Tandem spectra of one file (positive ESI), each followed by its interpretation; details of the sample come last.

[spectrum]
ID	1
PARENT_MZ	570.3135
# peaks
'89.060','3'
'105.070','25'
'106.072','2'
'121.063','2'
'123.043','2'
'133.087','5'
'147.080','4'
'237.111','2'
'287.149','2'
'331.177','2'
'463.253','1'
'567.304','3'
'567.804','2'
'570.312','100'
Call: Low-mass fragments fit 105.070 C8H9+, 89.060 C4H9O2+. RT 6.8 min.

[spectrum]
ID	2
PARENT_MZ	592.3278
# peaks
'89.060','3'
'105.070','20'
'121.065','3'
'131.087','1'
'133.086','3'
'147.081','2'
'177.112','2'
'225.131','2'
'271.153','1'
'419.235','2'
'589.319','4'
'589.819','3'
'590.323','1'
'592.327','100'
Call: Low-mass fragments fit 121.065 C8H9O+, 105.070 C8H9+, 89.060 C4H9O2+. RT 6.8 min.

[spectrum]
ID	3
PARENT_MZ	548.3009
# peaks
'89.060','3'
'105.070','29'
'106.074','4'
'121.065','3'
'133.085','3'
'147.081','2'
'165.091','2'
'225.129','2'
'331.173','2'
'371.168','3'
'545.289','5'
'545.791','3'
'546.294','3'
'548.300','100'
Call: Low-mass fragments fit 121.065 C8H9O+, 105.070 C8H9+, 89.060 C4H9O2+. RT 6.8 min.

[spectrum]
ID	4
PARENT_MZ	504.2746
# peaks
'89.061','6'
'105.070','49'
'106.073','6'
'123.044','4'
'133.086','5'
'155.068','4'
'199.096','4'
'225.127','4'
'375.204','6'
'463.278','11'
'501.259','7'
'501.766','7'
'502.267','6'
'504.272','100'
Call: Low-mass fragments fit 105.070 C8H9+. RT 6.8 min.

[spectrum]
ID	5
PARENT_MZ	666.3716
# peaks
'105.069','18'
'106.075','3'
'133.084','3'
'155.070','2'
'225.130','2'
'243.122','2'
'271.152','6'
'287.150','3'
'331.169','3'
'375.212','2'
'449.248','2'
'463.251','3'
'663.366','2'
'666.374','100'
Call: Low-mass fragments fit 105.069 C8H9+. RT 7.4 min.

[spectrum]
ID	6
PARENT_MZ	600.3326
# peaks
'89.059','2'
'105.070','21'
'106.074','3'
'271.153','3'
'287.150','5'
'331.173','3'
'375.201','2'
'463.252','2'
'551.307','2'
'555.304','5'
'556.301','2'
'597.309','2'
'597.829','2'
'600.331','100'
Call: Low-mass fragments fit 105.070 C8H9+, 89.059 C4H9O2+. RT 7.4 min.

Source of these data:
Organism or sample type: Ceratotherium simum simum
Mass spectrometer: maXis
Preparation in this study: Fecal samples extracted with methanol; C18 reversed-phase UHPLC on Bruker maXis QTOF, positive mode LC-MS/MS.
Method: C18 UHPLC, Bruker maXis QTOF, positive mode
Material: feces
Extract: methanol
Project: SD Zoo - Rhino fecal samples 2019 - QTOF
Tags: rhino, transition, fecal metabolome
